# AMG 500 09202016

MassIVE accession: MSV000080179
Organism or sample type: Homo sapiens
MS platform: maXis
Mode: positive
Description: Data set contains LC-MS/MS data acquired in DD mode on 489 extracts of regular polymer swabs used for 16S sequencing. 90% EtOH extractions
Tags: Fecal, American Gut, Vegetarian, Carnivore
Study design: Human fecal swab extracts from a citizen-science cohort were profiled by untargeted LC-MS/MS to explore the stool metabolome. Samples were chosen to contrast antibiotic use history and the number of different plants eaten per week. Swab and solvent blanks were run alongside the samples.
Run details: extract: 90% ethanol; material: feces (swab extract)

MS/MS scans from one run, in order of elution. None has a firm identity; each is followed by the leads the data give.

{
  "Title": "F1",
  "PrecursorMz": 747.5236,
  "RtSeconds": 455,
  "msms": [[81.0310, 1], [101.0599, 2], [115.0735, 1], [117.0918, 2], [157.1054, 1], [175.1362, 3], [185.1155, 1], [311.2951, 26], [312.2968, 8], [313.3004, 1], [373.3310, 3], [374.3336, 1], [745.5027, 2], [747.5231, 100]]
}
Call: Ion formula probably C38H76NaO12+.

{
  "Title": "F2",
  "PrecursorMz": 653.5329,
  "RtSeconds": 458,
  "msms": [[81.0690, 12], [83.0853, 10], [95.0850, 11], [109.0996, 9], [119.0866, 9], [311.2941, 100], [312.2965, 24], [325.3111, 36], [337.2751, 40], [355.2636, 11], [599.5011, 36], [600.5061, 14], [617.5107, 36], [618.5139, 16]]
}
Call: Neutral losses: 2 H2O to 617.5107. Fragments with one fitting formula: 95.0850 C7H11+, 83.0853 C6H11+. No confident formula. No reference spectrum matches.

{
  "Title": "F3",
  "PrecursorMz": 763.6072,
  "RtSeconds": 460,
  "msms": [[117.0900, 10, "C6H13O2+"], [175.1333, 9], [233.1740, 3], [393.2973, 100], [394.3018, 24], [395.3030, 4], [761.5370, 59]]
}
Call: Ion formula probably C44H84NaO8+. This scan alone may not settle the call.

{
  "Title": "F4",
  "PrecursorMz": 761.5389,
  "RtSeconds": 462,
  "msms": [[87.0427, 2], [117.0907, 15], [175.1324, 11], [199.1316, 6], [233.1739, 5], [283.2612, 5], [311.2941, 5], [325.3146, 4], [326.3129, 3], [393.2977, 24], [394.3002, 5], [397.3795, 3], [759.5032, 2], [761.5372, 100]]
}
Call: Fragments with one fitting formula: 117.0907 C6H13O2+. No confident formula. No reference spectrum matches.

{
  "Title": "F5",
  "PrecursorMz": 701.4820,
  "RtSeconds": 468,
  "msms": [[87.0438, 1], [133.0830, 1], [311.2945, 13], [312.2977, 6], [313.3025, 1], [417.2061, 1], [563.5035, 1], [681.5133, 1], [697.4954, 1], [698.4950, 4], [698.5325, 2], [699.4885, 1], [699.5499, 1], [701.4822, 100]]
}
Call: Ion formula probably C36H70NaO11+.

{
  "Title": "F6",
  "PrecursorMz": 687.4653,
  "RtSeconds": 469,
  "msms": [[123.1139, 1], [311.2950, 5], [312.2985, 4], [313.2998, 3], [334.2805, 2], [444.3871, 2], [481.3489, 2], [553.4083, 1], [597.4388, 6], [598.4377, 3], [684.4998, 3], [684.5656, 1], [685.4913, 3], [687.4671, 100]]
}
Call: No confident formula. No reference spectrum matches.

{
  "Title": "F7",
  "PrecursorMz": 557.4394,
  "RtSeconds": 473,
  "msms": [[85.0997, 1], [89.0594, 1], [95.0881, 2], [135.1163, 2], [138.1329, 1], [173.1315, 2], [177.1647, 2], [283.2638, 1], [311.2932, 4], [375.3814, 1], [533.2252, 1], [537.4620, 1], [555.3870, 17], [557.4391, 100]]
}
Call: Ion formula probably C30H62NaO7+. This ion alone may not settle the call.

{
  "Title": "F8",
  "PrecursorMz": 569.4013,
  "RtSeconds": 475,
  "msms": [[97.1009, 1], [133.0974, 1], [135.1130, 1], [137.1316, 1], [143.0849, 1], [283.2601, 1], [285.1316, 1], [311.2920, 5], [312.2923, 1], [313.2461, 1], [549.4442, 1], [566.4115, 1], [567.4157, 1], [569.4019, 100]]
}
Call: Ion formula probably C30H58NaO8+. This ion alone may not settle the call.

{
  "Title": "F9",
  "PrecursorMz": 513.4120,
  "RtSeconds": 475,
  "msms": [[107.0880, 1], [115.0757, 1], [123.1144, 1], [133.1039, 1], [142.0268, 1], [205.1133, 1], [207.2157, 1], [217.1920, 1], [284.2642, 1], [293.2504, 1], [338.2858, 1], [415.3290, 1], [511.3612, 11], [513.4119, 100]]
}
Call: The ion is C28H58NaO6+. This ion alone may not settle the call.

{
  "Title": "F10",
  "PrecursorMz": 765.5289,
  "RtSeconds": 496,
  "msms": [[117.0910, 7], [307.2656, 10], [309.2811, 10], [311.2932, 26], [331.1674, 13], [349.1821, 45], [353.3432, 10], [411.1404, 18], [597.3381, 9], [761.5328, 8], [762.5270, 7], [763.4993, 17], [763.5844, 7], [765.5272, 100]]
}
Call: Fragments with one fitting formula: 117.0910 C6H13O2+. No confident formula. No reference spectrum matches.

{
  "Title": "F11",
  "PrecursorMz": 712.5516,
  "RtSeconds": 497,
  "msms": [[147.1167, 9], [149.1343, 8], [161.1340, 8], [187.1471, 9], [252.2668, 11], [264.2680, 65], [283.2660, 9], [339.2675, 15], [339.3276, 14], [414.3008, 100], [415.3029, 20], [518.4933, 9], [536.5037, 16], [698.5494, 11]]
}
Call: C44H74NO6+; most likely C44H73NO6 as [M+H]+. No structure assigned.

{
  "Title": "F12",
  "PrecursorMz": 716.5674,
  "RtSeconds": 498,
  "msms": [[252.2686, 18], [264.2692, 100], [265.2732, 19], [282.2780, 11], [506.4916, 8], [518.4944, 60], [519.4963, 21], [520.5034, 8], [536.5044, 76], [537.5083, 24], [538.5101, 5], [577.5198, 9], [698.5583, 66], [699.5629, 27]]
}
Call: The ion is C40H78NO9+. This scan alone may not settle the call.

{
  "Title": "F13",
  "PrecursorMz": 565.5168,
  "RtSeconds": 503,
  "msms": [[81.0678, 9], [83.0827, 13], [97.1021, 10], [109.1016, 8, "C8H13+"], [133.0863, 7], [135.1187, 16], [139.1116, 12, "C9H15O+"], [149.1327, 9, "C11H17+"], [153.1275, 12, "C10H17O+"], [247.2421, 31, "C18H31+"], [265.2523, 100, "C18H33O+"], [283.2630, 24, "C18H35O2+"], [311.2960, 14], [529.5041, 20]]
}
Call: The ion is C36H69O4+. This scan alone may not settle the call.

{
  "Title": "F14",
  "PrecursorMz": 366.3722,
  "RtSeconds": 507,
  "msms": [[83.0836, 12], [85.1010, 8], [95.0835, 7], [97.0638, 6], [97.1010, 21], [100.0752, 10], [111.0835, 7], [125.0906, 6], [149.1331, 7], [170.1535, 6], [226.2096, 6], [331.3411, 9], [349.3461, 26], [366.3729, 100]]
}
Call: Likely the lipid FA 24:1 amide (C24H47NO, [M+H]+).

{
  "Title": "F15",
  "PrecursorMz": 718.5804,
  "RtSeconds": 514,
  "msms": [[83.0852, 9, "C6H11+"], [254.2846, 8], [266.2855, 47], [267.2900, 8], [284.2940, 45, "C18H38NO+"], [285.2998, 9], [309.2759, 9], [538.5189, 60, "C34H68NO3+ (loss of C6H12O6)"], [539.5245, 20], [556.5298, 100, "C34H70NO4+ (loss of C6H10O5)"], [557.5345, 35], [577.5186, 23, "C37H69O4+ (loss of C3H11NO5)"], [578.5257, 10], [715.5322, 11]]
}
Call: A weak lead: HexCer 34:0;O3, C40H79NO9, [M+H]+.

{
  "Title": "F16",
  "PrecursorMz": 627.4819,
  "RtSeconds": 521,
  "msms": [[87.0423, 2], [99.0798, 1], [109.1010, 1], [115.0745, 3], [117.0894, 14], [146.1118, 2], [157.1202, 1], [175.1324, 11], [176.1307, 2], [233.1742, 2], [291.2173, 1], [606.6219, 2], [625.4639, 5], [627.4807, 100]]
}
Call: Fragments with one fitting formula: 115.0745 C6H11O2+, 109.1010 C8H13+, 99.0798 C6H11O+. No confident formula. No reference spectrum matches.

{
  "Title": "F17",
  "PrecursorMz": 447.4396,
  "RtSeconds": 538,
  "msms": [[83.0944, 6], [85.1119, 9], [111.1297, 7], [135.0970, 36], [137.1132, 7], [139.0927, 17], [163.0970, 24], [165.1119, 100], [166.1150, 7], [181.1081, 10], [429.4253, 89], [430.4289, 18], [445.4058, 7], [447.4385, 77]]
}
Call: Fragments with one fitting formula: 165.1119 C7H17O4+, 163.0970 C8H11N4+. No confident formula. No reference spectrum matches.

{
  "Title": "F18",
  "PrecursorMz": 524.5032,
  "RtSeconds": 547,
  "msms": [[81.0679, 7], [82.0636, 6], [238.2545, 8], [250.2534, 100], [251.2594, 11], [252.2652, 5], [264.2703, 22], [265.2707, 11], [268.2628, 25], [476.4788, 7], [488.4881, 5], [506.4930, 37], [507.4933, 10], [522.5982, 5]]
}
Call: The ion is C33H66NO3+. This scan alone may not settle the call.

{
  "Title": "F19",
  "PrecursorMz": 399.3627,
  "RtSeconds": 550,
  "msms": [[83.0491, 7, "C5H7O+"], [85.0990, 2], [97.0643, 18, "C6H9O+"], [97.0944, 2], [109.0635, 27, "C7H9O+"], [123.0788, 4], [137.1302, 2], [145.0995, 2], [175.1548, 2], [217.1557, 2], [381.3488, 3], [397.3469, 2], [397.3716, 3], [399.3631, 100, "C28H47O+ (precursor)"]]
}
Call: C28H47O+; most likely C28H46O as [M+H]+. No structure assigned.
Possible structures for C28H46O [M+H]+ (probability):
  21% CCC(C)CCCC(C)C1CCC2C3CCC4=CC(=O)CCC4(C)C3CCC12C
  16% campest-4-en-3-one, CC(C)C(C)CCC(C)C1CCC2C3CCC4=CC(=O)CCC4(C)C3CCC12C
  6% CC(C)CCCC(C)C1CCC2C3C(C)CC4=CC(=O)CCC4(C)C3CCC12C
  6% CCC(CCCC1CCC2C3CCC4=CC(=O)CCC4(C)C3CCC12C)C(C)C
  6% CCC(CCCC(C)C)C1CCC2C3CCC4=CC(=O)CCC4(C)C3CCC12C
  45% none of these

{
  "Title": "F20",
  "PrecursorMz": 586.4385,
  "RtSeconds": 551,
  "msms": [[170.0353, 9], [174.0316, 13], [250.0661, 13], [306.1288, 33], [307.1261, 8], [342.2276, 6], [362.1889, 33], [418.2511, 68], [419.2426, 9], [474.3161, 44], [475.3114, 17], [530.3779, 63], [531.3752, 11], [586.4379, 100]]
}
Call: Ion formula probably C36H61NO3P+. This scan alone may not settle the call.

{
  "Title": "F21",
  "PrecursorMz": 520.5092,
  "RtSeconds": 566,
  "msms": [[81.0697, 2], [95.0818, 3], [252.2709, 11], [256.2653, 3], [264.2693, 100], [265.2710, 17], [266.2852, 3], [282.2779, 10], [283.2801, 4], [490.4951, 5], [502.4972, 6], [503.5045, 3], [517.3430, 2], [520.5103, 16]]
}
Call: The ion is C34H66NO2+. This scan alone may not settle the call.

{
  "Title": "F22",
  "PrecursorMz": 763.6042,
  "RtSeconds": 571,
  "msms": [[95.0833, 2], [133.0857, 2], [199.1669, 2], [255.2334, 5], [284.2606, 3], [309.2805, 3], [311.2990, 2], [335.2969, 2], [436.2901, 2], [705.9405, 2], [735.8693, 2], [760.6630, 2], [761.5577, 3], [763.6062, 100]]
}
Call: Ion formula probably C44H84NaO8+. This ion alone may not settle the call.

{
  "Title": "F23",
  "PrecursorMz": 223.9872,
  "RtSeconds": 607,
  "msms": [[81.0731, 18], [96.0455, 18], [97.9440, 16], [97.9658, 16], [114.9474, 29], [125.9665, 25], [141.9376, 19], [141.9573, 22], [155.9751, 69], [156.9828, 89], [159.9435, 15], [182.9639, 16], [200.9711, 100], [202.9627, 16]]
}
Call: Likely inorganic or metal-containing ion.

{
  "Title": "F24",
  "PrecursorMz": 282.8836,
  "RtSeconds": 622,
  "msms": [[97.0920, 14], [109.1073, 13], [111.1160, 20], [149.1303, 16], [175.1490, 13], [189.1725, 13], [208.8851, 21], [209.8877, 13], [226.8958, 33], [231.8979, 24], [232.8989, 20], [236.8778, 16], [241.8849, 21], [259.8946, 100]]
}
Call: Likely inorganic or metal-containing ion.

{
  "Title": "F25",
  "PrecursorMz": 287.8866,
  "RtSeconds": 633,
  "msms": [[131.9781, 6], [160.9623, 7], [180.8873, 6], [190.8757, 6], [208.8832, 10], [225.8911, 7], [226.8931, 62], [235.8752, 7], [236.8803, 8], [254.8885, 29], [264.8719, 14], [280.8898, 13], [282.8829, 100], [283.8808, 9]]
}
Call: Likely inorganic or metal-containing ion.

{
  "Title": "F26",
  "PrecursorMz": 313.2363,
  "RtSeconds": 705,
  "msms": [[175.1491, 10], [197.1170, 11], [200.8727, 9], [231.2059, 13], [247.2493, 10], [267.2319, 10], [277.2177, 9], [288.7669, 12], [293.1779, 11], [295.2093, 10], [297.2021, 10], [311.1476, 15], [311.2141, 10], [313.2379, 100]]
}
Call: Ion formula probably C18H33O4+. This scan alone may not settle the call.

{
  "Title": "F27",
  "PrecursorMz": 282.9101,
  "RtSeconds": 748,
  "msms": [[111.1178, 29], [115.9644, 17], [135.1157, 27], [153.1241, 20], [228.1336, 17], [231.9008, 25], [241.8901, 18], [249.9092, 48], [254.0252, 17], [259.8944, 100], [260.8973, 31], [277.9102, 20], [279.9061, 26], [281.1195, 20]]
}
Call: No confident formula. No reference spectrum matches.

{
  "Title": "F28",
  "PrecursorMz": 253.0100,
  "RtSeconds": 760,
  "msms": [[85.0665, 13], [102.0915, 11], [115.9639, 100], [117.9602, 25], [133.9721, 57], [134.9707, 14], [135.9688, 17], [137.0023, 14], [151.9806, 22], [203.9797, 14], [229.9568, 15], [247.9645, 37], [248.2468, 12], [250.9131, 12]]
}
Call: Likely inorganic or metal-containing ion.

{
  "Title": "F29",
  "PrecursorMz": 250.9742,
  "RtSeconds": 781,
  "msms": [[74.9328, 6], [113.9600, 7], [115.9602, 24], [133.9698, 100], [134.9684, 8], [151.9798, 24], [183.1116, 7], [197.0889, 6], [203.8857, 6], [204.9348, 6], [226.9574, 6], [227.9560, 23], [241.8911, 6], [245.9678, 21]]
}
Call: Likely inorganic or metal-containing ion.
